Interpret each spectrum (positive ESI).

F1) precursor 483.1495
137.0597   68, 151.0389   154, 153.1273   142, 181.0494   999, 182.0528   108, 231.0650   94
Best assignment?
[M+H]+ of C22H26O12; a weak lead is 4-Hydroxy-2-methoxyphenol 1-O-(6-O-syringoyl)glucoside, COc1cc(O)ccc1OC1OC(COC(=O)c2cc(OC)c(O)c(OC)c2)C(O)C(O)C1O or something close to it. Class: Tannins. RT 153 s.
Peak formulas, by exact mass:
137.0597 = C8H9O2+
151.0389 = C8H7O3+
153.1273 = C10H17O+
181.0494 = C9H9O4+
231.0650 = C13H11O4+
Structure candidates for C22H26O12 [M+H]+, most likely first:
0.13 COc1cc(OC2OC(COC(=O)c3cc(OC)c(O)c(OC)c3)C(O)C(O)C2O)ccc1O
0.07 4-Hydroxy-2-methoxyphenol 1-O-(6-O-syringoyl)glucoside, COc1cc(O)ccc1OC1OC(COC(=O)c2cc(OC)c(O)c(OC)c2)C(O)C(O)C1O
0.80 other

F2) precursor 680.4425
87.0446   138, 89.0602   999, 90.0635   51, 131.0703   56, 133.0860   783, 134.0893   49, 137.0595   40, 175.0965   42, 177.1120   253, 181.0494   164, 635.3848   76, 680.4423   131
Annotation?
C30H66NO15+; most likely C30H62O15 as [M+NH4]+. No structure assigned. Class: Organooxygen compounds. RT 154 s.
Peak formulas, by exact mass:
87.0446 = C4H7O2+
89.0602 = C4H9O2+
131.0703 = C6H11O3+
133.0860 = C6H13O3+
137.0595 = C8H9O2+
175.0965 = C8H15O4+
177.1120 = C8H17O4+
181.0494 = C9H9O4+
635.3848 = C28H59O15+ (C2H7N lost)
680.4423 = precursor
Structure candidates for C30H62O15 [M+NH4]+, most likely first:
0.43 CCOCCOCCOCCOCCOCCOCCOCCOCCOCCOCCOCCOCCOCCOCCO
0.17 OCCOCCOCCOCCOCCOCCOCCCCOCCOCCOCCOCCOCCOCCOCCO
0.40 other

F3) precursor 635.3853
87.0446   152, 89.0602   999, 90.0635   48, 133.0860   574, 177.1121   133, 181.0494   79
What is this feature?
Likely HO-PEG14-OH, OCCOCCOCCOCCOCCOCCOCCOCCOCCOCCOCCOCCOCCOCCO (C28H58O15, [M+H]+). Class: Organooxygen compounds. RT 155 s.
Peak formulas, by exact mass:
87.0446 = C4H7O2+
89.0602 = C4H9O2+
133.0860 = C6H13O3+
177.1121 = C8H17O4+
181.0494 = C9H9O4+
Structure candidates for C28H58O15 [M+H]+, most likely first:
0.83 HO-PEG14-OH, OCCOCCOCCOCCOCCOCCOCCOCCOCCOCCOCCOCCOCCOCCO
0.17 other

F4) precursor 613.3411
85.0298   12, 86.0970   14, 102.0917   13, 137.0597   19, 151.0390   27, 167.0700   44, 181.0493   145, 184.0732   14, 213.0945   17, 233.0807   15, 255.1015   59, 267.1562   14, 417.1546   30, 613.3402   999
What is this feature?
Likely HO-PEG13-OH, OCCOCCOCCOCCOCCOCCOCCOCCOCCOCCOCCOCCOCCO (C26H54O14, [M+Na]+). Another ion of the same compound would help confirm this. RT 155 s.
Peak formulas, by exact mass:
137.0597 = C8H9O2+
151.0390 = C8H7O3+
167.0700 = C9H11O3+
181.0493 = C9H9O4+
233.0807 = C13H13O4+
255.1015 = C16H15O3+
613.3402 = precursor

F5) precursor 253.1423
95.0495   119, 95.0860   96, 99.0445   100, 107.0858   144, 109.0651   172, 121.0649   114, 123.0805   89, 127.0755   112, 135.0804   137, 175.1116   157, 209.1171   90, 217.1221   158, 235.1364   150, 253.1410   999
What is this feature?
Possibly a dimer of the ion at 127.0755. Neutral losses: 2 H2O to 217.1221, C6H10O4 to 107.0858. Ranked ion formulas (unconfirmed): C14H21O4+ (score 0.50, explains 94%). Top candidate: [M+H]+ of C14H20O4. If C14H21O4+: peaks explained: 217.1221 C14H17O2+, 209.1171 C12H17O3+, 175.1116 C12H15O+, 135.0804 C9H11O+, 127.0755 C7H11O2+, 121.0649 C8H9O+, 109.0651 C7H9O+, 107.0858 C8H11+, 99.0445 C5H7O2+, 95.0860 C7H11+, 95.0495 C6H7O+. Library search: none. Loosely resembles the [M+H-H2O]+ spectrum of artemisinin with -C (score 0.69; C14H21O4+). RT 155 s.

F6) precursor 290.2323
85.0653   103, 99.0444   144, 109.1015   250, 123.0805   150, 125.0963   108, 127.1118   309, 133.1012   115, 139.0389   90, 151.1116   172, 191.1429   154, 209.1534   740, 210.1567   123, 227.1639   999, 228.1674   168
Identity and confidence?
C15H32NO4+; most likely C15H28O4 as [M+NH4]+. No structure assigned. RT 157 s.
Peak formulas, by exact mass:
85.0653 = C5H9O+
99.0444 = C5H7O2+
109.1015 = C8H13+
125.0963 = C8H13O+
127.1118 = C8H15O+
133.1012 = C10H13+
151.1116 = C10H15O+
191.1429 = C13H19O+ (C2H13NO3 lost)
209.1534 = C13H21O2+ (C2H11NO2 lost)
227.1639 = C13H23O3+ (C2H9NO lost)

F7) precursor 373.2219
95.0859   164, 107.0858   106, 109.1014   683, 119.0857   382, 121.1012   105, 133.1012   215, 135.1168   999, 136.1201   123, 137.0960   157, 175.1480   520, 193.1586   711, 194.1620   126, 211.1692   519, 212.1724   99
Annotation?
C19H33O7+; most likely C19H32O7 as [M+H]+. No structure assigned. RT 157 s.
Peak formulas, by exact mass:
95.0859 = C7H11+
107.0858 = C8H11+
109.1014 = C8H13+
119.0857 = C9H11+
121.1012 = C9H13+
133.1012 = C10H13+
135.1168 = C10H15+
137.0960 = C9H13O+
175.1480 = C13H19+
193.1586 = C13H21O+
211.1692 = C13H23O2+
Structure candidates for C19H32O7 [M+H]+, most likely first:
0.12 CC1=CC(=O)CC(C)(C)C1CCC(C)OC1OC(CO)C(O)C(O)C1O
0.88 other

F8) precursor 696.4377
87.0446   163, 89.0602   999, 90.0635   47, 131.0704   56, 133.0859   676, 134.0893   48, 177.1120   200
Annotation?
Likely HO-PEG15-OH, OCCOCCOCCOCCOCCOCCOCCOCCOCCOCCOCCOCCOCCOCCOCCO (C30H62O16, [M+NH4]+). RT 158 s.
Peak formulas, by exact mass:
87.0446 = C4H7O2+
89.0602 = C4H9O2+
131.0704 = C6H11O3+
133.0859 = C6H13O3+
177.1120 = C8H17O4+
Structure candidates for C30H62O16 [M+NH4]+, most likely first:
0.89 HO-PEG15-OH, OCCOCCOCCOCCOCCOCCOCCOCCOCCOCCOCCOCCOCCOCCOCCO
0.11 other

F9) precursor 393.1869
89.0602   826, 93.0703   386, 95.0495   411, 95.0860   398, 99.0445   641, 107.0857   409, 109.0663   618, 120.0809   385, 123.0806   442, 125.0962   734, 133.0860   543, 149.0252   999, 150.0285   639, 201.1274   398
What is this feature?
By mass alone: 120.0809 C8H10N+, 107.0857 C8H11+, 99.0445 C5H7O2+, 95.0860 C7H11+, 95.0495 C6H7O+, 93.0703 C7H9+, 89.0602 C4H9O2+. Commonly read as 120.0809 (phenylalanine immonium), 89.0602 (polyethylene glycol unit), though other structures fit. No formula scored well. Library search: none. RT 159 s.

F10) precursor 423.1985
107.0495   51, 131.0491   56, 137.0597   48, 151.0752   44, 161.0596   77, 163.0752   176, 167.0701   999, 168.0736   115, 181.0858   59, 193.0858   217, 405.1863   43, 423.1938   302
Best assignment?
Tentatively 5,5'-Dimethoxysecoisolariciresinol, COc1cc(CC(CO)C(CO)Cc2cc(OC)c(O)c(OC)c2)cc(OC)c1O (C22H30O8, [M+H]+). Class: Dibenzylbutane lignans. RT 159 s.
Peak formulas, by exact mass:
107.0495 = C7H7O+
131.0491 = C9H7O+
137.0597 = C8H9O2+
151.0752 = C9H11O2+
161.0596 = C10H9O2+
163.0752 = C10H11O2+
167.0701 = C9H11O3+
181.0858 = C10H13O3+
193.0858 = C11H13O3+
Structure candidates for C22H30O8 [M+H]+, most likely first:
0.55 5,5'-Dimethoxysecoisolariciresinol, COc1cc(CC(CO)C(CO)Cc2cc(OC)c(O)c(OC)c2)cc(OC)c1O
0.04 COc1cc(CC(O)C(O)CC(O)CCc2cc(OC)c(O)c(OC)c2)ccc1O
0.41 other

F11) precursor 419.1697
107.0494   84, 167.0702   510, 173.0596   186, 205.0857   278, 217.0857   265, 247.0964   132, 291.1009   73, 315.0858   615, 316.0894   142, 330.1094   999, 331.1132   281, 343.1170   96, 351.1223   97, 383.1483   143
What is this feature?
[M+H]+ of C22H26O8; probably syringaresinol, COc1cc(C2OCC3C(c4cc(OC)c(O)c(OC)c4)OCC23)cc(OC)c1O or a near isomer. RT 160 s.
Peak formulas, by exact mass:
107.0494 = C7H7O+
167.0702 = C9H11O3+
173.0596 = C11H9O2+
205.0857 = C12H13O3+
217.0857 = C13H13O3+
247.0964 = C14H15O4+
291.1009 = C19H15O3+
315.0858 = C17H15O6+
330.1094 = C18H18O6+•
343.1170 = C19H19O6+ (C3H8O2 lost)
351.1223 = C21H19O5+ (CH8O3 lost)
383.1483 = C22H23O6+ (2 H2O lost)
Structure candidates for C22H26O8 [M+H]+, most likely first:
0.42 syringaresinol, COc1cc(C2OCC3C(c4cc(OC)c(O)c(OC)c4)OCC23)cc(OC)c1O
0.58 other

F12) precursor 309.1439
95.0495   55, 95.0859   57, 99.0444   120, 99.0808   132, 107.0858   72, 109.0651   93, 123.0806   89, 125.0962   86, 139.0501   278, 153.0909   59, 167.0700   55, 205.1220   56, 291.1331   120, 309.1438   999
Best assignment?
Tentative composition C15H21N2O5+. The call may need more than this one scan. RT 160 s.
Peak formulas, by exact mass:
95.0495 = C6H7O+
95.0859 = C7H11+
99.0444 = C5H7O2+
99.0808 = C6H11O+
107.0858 = C8H11+
109.0651 = C7H9O+
125.0962 = C8H13O+
139.0501 = C6H7N2O2+
153.0909 = C9H13O2+
167.0700 = C9H11O3+
205.1220 = C13H17O2+
291.1331 = C15H19N2O4+ (H2O lost)
309.1438 = precursor

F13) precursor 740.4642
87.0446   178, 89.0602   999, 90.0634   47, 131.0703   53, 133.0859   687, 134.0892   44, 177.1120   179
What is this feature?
Likely HO-PEG16-OH, OCCOCCOCCOCCOCCOCCOCCOCCOCCOCCOCCOCCOCCOCCOCCOCCO (C32H66O17, [M+NH4]+). RT 161 s.
Peak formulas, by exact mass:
87.0446 = C4H7O2+
89.0602 = C4H9O2+
131.0703 = C6H11O3+
133.0859 = C6H13O3+
177.1120 = C8H17O4+
Structure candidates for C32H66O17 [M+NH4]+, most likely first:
0.84 HO-PEG16-OH, OCCOCCOCCOCCOCCOCCOCCOCCOCCOCCOCCOCCOCCOCCOCCOCCO
0.16 other

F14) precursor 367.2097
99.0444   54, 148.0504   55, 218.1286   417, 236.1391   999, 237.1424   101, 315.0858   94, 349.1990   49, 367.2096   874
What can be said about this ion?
Tentative composition C20H31O6+. A better scan would help confirm this. RT 161 s.

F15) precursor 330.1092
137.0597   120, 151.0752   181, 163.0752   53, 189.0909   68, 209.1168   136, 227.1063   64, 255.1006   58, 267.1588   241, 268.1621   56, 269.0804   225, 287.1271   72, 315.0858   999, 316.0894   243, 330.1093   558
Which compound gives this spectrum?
Likely metal adduct ion. RT 162 s.

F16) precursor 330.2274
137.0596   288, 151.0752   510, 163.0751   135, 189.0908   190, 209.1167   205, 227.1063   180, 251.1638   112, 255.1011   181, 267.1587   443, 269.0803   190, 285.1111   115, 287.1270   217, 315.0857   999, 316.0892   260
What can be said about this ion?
C17H32NO5+; most likely C17H28O5 as [M+NH4]+. No structure assigned. Much of the strong signal is not assigned to this ion. RT 163 s.

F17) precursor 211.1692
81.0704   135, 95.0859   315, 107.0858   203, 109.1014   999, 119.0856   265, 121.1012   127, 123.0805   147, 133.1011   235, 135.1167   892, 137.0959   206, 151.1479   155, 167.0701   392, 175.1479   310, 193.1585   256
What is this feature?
C13H23O2+; most likely C13H22O2 as [M+H]+. No structure assigned. RT 164 s.
Peak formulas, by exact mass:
81.0704 = C6H9+
95.0859 = C7H11+
107.0858 = C8H11+
109.1014 = C8H13+
121.1012 = C9H13+ (C4H10O2 lost)
133.1011 = C10H13+ (C3H10O2 lost)
135.1167 = C10H15+ (C3H8O2 lost)
137.0959 = C9H13O+ (C4H10O lost)
151.1479 = C11H19+ (C2H4O2 lost)
175.1479 = C13H19+ (2 H2O lost)
193.1585 = C13H21O+ (H2O lost)

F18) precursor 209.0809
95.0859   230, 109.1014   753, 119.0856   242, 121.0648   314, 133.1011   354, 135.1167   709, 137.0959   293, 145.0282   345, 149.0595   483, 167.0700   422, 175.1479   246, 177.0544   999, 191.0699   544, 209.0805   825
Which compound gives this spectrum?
Tentatively Sinapaldehyde, COc1cc(C=CC=O)cc(OC)c1O (C11H12O4, [M+H]+). RT 165 s.
Peak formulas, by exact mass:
95.0859 = C7H11+
109.1014 = C8H13+ (C3O4 lost)
119.0856 = C9H11+ (C2H2O4 lost)
121.0648 = C8H9O+ (C3H4O3 lost)
137.0959 = C9H13O+ (C2O3 lost)
145.0282 = C9H5O2+ (C2H8O2 lost)
149.0595 = C9H9O2+ (C2H4O2 lost)
167.0700 = C9H11O3+ (C2H2O lost)
177.0544 = C10H9O3+ (CH4O lost)
191.0699 = C11H11O3+ (H2O lost)
209.0805 = precursor
Structure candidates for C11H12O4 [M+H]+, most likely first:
0.53 Sinapaldehyde, COc1cc(C=CC=O)cc(OC)c1O
0.47 other

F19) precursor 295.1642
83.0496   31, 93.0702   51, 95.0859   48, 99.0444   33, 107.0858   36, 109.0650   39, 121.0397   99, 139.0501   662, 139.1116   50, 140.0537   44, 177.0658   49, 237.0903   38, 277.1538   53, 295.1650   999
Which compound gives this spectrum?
C15H23N2O4+; most likely C15H22N2O4 as [M+H]+. No structure assigned. RT 165 s.
Peak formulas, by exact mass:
83.0496 = C5H7O+
93.0702 = C7H9+
95.0859 = C7H11+
99.0444 = C5H7O2+
107.0858 = C8H11+
109.0650 = C7H9O+
121.0397 = C6H5N2O+
139.0501 = C6H7N2O2+
139.1116 = C9H15O+
177.0658 = C9H9N2O2+
277.1538 = C15H21N2O3+ (H2O lost)
295.1650 = precursor

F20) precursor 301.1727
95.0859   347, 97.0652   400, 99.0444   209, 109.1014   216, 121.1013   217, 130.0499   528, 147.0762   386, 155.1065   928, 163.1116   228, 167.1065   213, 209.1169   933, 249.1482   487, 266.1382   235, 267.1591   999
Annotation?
By mass alone: 147.0762 C5H11N2O3+, 121.1013 C9H13+, 109.1014 C8H13+, 99.0444 C5H7O2+, 97.0652 C6H9O+, 95.0859 C7H11+. No formula scored well. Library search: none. RT 165 s.

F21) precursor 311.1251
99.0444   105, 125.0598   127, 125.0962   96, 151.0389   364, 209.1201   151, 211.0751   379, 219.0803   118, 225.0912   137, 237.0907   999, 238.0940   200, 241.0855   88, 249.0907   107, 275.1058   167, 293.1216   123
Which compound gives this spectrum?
Neutral losses: 2 H2O to 275.1058. By mass alone: 99.0444 C5H7O2+. No formula scored well. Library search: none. RT 166 s.

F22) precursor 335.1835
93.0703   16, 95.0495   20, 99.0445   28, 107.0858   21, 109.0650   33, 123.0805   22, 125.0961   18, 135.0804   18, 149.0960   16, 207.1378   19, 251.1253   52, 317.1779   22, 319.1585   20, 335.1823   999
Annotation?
By mass alone: 109.0650 C7H9O+, 107.0858 C8H11+, 99.0445 C5H7O2+, 95.0495 C6H7O+, 93.0703 C7H9+. No formula scored well. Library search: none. RT 169 s.

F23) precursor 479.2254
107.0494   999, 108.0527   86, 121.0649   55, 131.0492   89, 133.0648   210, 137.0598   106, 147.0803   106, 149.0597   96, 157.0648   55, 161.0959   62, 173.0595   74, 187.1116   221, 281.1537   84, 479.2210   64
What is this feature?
[M+H]+ of C25H34O9; a weak lead is OCC1OC(OC(CCc2ccc(O)cc2)CC(O)CCc2ccc(O)cc2)C(O)C(O)C1O or something close to it. RT 171 s.
Peak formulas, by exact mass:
107.0494 = C7H7O+
121.0649 = C8H9O+
131.0492 = C9H7O+
133.0648 = C9H9O+
137.0598 = C8H9O2+
147.0803 = C10H11O+
149.0597 = C9H9O2+
157.0648 = C11H9O+
161.0959 = C11H13O+
173.0595 = C11H9O2+
187.1116 = C13H15O+
281.1537 = C19H21O2+
Structure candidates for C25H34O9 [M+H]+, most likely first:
0.19 OCC1OC(OC(CCc2ccc(O)cc2)CC(O)CCc2ccc(O)cc2)C(O)C(O)C1O
0.81 other

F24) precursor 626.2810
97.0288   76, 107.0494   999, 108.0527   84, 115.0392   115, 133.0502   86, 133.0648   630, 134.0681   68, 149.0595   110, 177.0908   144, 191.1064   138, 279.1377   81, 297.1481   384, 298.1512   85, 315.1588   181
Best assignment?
[M+NH4]+ of C30H40O13; a weak lead is O=C(CCc1ccc(O)cc1)CC(CCc1ccc(O)cc1)OC1OCC(O)C(OC2OC(CO)C(O)C(O)C2O)C1O or something close to it. RT 171 s.
Peak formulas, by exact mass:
97.0288 = C5H5O2+
107.0494 = C7H7O+
115.0392 = C5H7O3+
133.0502 = C5H9O4+
133.0648 = C9H9O+
149.0595 = C9H9O2+
177.0908 = C11H13O2+
191.1064 = C12H15O2+
279.1377 = C19H19O2+
297.1481 = C19H21O3+
315.1588 = C19H23O4+
Structure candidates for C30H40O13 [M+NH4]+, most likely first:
0.05 O=C(CCc1ccc(O)cc1)CC(CCc1ccc(O)cc1)OC1OC(CO)C(O)C(O)C1OC1OCC(O)(CO)C1O
0.04 O=C(CCc1ccc(O)cc1)CC(CCc1ccc(O)cc1)OC1OC(COC2OC(CO)C(O)C2O)C(O)C(O)C1O
0.04 O=C(CCc1ccc(O)cc1)CC(CCc1ccc(O)cc1)OC1OC(COC2OCC(O)(CO)C2O)C(O)C(O)C1O
0.03 O=C(CCc1ccc(O)cc1)CC(CCc1ccc(O)cc1)OC1OCC(O)C(OC2OC(CO)C(O)C(O)C2O)C1O
0.84 other

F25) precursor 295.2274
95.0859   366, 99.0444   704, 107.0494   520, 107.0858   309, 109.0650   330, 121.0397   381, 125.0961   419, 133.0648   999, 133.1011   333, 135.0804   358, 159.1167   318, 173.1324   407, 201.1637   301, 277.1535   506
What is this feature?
C18H31O3+; most likely C18H30O3 as [M+H]+. No structure assigned. RT 171 s.
Peak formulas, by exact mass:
95.0859 = C7H11+
99.0444 = C5H7O2+
107.0494 = C7H7O+
107.0858 = C8H11+
109.0650 = C7H9O+
125.0961 = C8H13O+
133.0648 = C9H9O+
133.1011 = C10H13+
135.0804 = C9H11O+
159.1167 = C12H15+
201.1637 = C15H21+ (C3H10O3 lost)

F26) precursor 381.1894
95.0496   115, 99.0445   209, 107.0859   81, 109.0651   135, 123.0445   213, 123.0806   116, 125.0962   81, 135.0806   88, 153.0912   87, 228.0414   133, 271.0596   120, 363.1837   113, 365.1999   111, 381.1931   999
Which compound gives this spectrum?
Tentative composition C20H29O7+. The call may need more than this one scan. RT 172 s.
Peak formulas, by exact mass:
95.0496 = C6H7O+
99.0445 = C5H7O2+
107.0859 = C8H11+
109.0651 = C7H9O+
123.0445 = C7H7O2+
125.0962 = C8H13O+
135.0806 = C9H11O+
153.0912 = C9H13O2+
381.1931 = precursor

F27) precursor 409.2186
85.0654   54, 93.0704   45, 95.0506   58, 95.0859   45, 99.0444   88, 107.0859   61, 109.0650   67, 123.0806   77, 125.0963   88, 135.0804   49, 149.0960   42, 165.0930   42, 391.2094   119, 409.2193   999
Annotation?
Neutral losses: H2O to 391.2094. By mass alone: 109.0650 C7H9O+, 107.0859 C8H11+, 99.0444 C5H7O2+, 95.0859 C7H11+, 93.0704 C7H9+, 85.0654 C5H9O+. No formula scored well. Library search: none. RT 172 s.

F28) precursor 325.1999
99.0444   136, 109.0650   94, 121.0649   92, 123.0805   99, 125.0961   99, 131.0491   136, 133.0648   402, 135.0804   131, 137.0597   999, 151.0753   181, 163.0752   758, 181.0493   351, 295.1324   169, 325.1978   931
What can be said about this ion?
Ranked ion formulas (unconfirmed): C18H29O5+ (score 0.60, explains 92%). If C18H29O5+: fragments: 181.0493 C9H9O4+, 163.0752 C10H11O2+, 151.0753 C9H11O2+, 137.0597 C8H9O2+, 135.0804 C9H11O+, 133.0648 C9H9O+, 131.0491 C9H7O+, 125.0961 C8H13O+, 121.0649 C8H9O+, 109.0650 C7H9O+, 99.0444 C5H7O2+. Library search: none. RT 174 s.

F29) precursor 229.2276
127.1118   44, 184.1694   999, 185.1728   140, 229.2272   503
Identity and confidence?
Likely N-[3-(dimethylamino)propyl]octanamide, CCCCCCCC(=O)NCCCN(C)C (C13H28N2O, [M+H]+). RT 174 s.
Peak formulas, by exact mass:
127.1118 = C8H15O+
184.1694 = C11H22NO+ (C2H7N lost)
229.2272 = precursor
Structure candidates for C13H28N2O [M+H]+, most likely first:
0.78 N-[3-(dimethylamino)propyl]octanamide, CCCCCCCC(=O)NCCCN(C)C
0.22 other

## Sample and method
Source: Homo sapiens
Mass spectrometer: Q Exactive
Material: skin swab
Data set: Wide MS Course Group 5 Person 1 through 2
